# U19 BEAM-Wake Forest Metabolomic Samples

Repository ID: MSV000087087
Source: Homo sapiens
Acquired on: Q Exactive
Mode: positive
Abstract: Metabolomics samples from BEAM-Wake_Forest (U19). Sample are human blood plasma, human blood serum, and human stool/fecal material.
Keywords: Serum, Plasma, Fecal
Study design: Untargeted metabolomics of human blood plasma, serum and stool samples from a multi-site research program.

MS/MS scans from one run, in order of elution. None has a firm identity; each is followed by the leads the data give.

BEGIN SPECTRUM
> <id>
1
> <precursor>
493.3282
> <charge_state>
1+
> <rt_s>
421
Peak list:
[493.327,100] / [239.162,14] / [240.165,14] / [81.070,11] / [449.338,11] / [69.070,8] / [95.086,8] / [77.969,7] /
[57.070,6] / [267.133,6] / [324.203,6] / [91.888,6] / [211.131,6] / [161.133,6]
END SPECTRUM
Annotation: Losses from the precursor: CO2 to 449.338. Low-mass fragments fit 161.133 C12H17+, 95.086 C7H11+, 81.070 C6H9+, 69.070 C5H9+, 57.070 C4H9+.

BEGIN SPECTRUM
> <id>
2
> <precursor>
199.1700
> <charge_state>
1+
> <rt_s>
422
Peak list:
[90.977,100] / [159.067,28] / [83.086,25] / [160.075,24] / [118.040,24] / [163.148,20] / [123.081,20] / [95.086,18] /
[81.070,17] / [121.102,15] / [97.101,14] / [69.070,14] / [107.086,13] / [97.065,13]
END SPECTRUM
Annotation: Assigned ions: 163.148 C12H19+, 83.086 C6H11+. The ion is C12H23O2+. Much of the strong signal is not assigned to this ion.

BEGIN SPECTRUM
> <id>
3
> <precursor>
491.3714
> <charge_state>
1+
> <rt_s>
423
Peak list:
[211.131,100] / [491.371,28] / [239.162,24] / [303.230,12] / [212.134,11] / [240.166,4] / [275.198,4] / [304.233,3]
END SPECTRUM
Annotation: Ion C28H52NaO5+, likely [M+Na]+ of C28H52O5; structure open. This ion alone may not settle the call. Confidence 0.89.

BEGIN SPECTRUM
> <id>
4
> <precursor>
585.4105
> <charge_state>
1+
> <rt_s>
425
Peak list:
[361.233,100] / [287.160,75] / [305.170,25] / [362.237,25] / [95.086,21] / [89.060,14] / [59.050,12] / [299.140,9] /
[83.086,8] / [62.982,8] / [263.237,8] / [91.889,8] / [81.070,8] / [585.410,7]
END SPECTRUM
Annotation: Ion formula probably C31H57N2O8+. This scan alone may not settle the call.

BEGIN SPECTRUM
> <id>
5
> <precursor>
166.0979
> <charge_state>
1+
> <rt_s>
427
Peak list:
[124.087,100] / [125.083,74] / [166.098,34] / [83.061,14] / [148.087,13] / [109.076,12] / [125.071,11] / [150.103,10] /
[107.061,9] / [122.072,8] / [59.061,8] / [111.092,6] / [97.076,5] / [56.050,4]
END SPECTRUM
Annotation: Peaks explained: 124.087 C6H10N3+, 83.061 C4H7N2+. Ion C8H12N3O+, likely [M+H]+ of C8H11N3O; structure open. Confidence 0.88.
Ranked candidates for C8H11N3O [M+H]+: N-(2,5-dimethylpyrimidin-4-yl)acetamide, CC(=O)Nc1nc(C)ncc1C (in silico), p=0.09; CC(=O)Nc1cnc(C)nc1C (in silico), p=0.04; CC(=O)Nc1nc(C)cnc1C (in silico), p=0.04; not listed, p=0.83

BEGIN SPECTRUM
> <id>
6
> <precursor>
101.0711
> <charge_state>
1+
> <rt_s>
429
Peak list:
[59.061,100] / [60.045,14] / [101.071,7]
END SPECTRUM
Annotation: Fragments: 60.045 C2H6NO+, 59.061 C2H7N2+. Ion C4H9N2O+, likely [M+H]+ of C4H8N2O; structure open. Confidence 0.78.
Ranked candidates for C4H8N2O [M+H]+: N-(1-aminoethenyl)acetamide, C=C(N)NC(C)=O, p=0.19; N-(methyliminomethyl)acetamide, CN=CNC(C)=O, p=0.07; not listed, p=0.74

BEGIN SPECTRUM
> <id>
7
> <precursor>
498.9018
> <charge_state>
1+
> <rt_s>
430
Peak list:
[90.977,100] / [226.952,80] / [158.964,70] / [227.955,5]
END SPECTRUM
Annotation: Reads as salt cluster ion (C7H3O10F6Na6+). Confidence 0.96.

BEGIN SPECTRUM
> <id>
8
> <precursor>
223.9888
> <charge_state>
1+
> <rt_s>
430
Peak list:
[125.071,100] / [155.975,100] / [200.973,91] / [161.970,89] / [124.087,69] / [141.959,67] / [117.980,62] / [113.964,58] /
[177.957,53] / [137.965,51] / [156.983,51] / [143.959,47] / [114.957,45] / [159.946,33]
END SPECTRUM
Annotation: Reads as inorganic or metal-containing ion. Confidence 0.80.
